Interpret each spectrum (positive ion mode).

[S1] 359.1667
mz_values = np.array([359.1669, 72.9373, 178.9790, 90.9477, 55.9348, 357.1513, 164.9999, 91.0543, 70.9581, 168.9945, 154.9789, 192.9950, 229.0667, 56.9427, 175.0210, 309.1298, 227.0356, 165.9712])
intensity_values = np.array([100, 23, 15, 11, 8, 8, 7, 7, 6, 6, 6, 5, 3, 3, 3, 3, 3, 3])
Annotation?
Likely iron adduct ion: FeC17H34NOCl+. Estimated probability 0.67. Elutes at 7.8 min.

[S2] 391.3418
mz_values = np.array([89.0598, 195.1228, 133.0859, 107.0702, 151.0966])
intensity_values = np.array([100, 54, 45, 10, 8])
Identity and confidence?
Likely 2-[2-[2-(2-tetradecoxyethoxy)ethoxy]ethoxy]ethanol, CCCCCCCCCCCCCCOCCOCCOCCOCCO or a close isomer (C22H46O5, [M+H]+). Estimated probability 0.72. Elutes at 7.8 min.
Annotated peaks: 107.0702 = C4H11O3+; 151.0966 = C6H15O4+; 195.1228 = C8H19O5+
Possible structures for C22H46O5 [M+H]+ (probability): 2-[2-[2-(2-tetradecoxyethoxy)ethoxy]ethoxy]ethanol, CCCCCCCCCCCCCCOCCOCCOCCOCCO, p=0.72; other, p=0.28

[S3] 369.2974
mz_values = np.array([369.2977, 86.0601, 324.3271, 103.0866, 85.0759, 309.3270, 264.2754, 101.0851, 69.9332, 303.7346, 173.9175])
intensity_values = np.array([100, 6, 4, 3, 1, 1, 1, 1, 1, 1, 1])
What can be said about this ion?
The ion is C20H42NaO4+. This ion alone may not settle the call. Elutes at 7.8 min.

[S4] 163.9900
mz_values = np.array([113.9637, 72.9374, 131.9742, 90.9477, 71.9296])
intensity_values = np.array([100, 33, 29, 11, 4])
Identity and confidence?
Likely inorganic or metal-containing ion. Estimated probability 0.80. Elutes at 7.9 min.

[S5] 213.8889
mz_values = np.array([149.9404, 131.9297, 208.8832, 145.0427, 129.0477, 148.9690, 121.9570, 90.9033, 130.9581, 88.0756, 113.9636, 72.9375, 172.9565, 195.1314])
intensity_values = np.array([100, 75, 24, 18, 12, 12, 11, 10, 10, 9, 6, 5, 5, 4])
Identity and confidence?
Likely inorganic or metal-containing ion. Estimated probability 0.80. Elutes at 7.9 min.

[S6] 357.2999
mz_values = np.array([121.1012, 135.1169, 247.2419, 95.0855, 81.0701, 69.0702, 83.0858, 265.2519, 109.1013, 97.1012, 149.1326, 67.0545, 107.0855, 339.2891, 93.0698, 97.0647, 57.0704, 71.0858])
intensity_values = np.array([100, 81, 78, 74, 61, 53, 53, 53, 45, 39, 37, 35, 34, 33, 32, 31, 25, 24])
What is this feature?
Tentatively the lipid MG 18:1 (C21H40O4, [M+H]+). Estimated probability 0.51. Elutes at 7.9 min.
Annotated peaks: 57.0704 = C4H9+; 67.0545 = C5H7+; 69.0702 = C5H9+; 71.0858 = C5H11+; 81.0701 = C6H9+; 83.0858 = C6H11+; 93.0698 = C7H9+; 95.0855 = C7H11+; 97.0647 = C6H9O+; 97.1012 = C7H13+; 107.0855 = C8H11+; 109.1013 = C8H13+; 121.1012 = C9H13+; 135.1169 = C10H15+; 149.1326 = C11H17+; 247.2419 = C18H31+; 265.2519 = C18H33O+ (C3H8O3 lost); 339.2891 = C21H39O3+ (H2O lost)

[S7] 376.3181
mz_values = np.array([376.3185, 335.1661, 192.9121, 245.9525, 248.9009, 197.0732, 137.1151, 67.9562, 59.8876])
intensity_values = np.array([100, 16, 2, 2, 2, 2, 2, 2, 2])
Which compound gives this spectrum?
The ion is C22H43NNaO2+. This ion alone may not settle the call. Elutes at 7.9 min.

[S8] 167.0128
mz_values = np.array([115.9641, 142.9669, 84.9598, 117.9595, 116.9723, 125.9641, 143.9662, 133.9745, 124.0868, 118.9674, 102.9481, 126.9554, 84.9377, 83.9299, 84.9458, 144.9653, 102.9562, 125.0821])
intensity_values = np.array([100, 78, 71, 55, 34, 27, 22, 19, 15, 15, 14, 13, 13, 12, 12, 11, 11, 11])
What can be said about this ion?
Likely inorganic or metal-containing ion. Estimated probability 0.80. Elutes at 7.9 min.

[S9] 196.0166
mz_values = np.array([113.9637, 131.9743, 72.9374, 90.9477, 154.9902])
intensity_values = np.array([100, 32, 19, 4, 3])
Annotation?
Likely inorganic or metal-containing ion. Estimated probability 0.80. Elutes at 8.0 min.

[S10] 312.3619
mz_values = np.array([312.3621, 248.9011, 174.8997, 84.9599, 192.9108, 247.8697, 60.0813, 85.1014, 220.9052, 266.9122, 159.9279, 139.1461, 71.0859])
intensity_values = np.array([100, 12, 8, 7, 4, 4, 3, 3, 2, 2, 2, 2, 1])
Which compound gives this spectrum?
The ion is C21H46N+. This scan alone may not settle the call. Elutes at 8.0 min.

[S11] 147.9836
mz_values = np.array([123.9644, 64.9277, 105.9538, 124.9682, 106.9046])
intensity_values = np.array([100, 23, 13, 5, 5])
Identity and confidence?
Likely inorganic or metal-containing ion. Estimated probability 0.80. Elutes at 8.0 min.

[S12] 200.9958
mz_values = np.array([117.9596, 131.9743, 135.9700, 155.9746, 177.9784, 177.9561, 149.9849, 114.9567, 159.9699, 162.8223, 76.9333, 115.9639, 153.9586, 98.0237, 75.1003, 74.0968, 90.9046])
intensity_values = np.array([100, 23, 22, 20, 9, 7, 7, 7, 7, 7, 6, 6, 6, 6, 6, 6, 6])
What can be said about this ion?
Likely inorganic or metal-containing ion. Estimated probability 0.80. Elutes at 8.0 min.

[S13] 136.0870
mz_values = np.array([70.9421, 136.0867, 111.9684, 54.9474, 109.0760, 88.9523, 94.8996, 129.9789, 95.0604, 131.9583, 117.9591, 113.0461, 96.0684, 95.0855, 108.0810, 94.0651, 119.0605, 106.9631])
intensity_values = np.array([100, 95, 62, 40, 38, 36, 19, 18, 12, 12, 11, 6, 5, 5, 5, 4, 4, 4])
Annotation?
Best ion formula, uncertain: C7H10N3+. This scan alone may not settle the call. Elutes at 8.0 min.

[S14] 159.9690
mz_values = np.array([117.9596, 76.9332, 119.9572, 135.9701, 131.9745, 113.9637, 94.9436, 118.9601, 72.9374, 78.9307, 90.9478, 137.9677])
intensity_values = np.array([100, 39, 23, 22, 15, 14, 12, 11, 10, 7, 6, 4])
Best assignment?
Likely inorganic or metal-containing ion. Estimated probability 0.80. Elutes at 8.0 min.

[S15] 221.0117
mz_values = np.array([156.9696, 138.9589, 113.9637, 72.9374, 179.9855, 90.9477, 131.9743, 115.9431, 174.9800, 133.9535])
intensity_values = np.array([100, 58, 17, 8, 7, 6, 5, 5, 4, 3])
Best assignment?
Likely inorganic or metal-containing ion. Estimated probability 0.80. Elutes at 8.0 min.

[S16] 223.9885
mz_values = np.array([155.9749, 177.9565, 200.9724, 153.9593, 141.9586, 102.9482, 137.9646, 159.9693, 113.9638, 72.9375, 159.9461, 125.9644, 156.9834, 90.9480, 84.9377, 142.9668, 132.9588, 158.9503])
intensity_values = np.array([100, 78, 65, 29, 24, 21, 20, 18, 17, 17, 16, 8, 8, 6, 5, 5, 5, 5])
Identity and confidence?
Likely inorganic or metal-containing ion. Estimated probability 0.80. Elutes at 8.0 min.

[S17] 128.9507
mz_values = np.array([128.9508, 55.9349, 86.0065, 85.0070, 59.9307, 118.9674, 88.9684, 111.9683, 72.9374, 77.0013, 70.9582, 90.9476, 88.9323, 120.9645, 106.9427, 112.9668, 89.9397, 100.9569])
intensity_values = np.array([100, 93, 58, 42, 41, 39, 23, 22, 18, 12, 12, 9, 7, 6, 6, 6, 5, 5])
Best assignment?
Likely inorganic or metal-containing ion. Estimated probability 0.80. Elutes at 8.0 min.

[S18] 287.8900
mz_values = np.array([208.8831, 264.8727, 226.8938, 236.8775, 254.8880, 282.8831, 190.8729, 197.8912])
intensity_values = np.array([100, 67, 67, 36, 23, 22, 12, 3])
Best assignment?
Likely inorganic or metal-containing ion. Estimated probability 0.80. Elutes at 8.1 min.

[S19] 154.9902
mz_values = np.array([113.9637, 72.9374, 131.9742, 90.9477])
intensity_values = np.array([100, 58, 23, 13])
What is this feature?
Likely inorganic or metal-containing ion. Estimated probability 0.80. Elutes at 8.1 min.

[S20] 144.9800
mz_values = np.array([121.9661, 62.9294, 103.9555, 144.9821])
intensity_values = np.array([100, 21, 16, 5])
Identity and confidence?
Likely inorganic or metal-containing ion. This scan alone may not settle the call. Estimated probability 0.78. Elutes at 8.1 min.

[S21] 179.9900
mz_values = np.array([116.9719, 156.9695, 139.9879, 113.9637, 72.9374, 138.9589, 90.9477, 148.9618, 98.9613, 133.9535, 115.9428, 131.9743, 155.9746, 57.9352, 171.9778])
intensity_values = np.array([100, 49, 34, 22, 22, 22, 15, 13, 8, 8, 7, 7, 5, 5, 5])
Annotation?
Likely inorganic or metal-containing ion. Estimated probability 0.80. Elutes at 8.1 min.

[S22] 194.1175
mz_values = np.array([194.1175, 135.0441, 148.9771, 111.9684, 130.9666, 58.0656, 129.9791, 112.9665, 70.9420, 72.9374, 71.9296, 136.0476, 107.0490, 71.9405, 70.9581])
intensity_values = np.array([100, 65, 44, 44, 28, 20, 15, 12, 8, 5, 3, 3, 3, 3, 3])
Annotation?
Tentatively (4-carboxyphenyl)methyl-trimethylazanium, C[N+](C)(C)Cc1ccc(C(=O)O)cc1 (C11H16NO2, [M]+). Elutes at 8.1 min.

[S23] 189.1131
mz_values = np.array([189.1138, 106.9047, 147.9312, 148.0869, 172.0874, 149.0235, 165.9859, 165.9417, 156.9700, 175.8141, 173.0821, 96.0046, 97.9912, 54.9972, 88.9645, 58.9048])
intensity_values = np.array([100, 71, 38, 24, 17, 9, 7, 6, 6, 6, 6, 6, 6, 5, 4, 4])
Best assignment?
The ion is C10H13N4+. This scan alone may not settle the call. Elutes at 8.1 min.

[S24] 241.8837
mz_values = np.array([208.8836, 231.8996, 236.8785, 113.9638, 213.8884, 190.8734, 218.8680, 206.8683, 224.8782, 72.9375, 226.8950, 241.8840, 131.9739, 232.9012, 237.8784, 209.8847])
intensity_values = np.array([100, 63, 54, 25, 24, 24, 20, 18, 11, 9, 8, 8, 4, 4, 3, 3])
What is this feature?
Likely inorganic or metal-containing ion. Estimated probability 0.80. Elutes at 8.1 min.

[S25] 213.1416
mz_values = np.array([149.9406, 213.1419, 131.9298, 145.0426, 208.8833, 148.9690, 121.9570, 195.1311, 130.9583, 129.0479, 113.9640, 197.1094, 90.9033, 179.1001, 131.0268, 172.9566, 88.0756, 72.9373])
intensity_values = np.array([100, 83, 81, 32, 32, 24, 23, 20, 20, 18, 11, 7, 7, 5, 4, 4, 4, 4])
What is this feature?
Likely inorganic or metal-containing ion. This scan alone may not settle the call. Estimated probability 0.78. Elutes at 8.1 min.

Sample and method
Sample origin: Mus musculus
Instrument: Q Exactive
Preparation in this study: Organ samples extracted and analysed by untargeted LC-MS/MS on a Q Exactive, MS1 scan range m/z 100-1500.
Material: heart
Sex: female
Data set: ABX 3D Mouse Plates 22-28
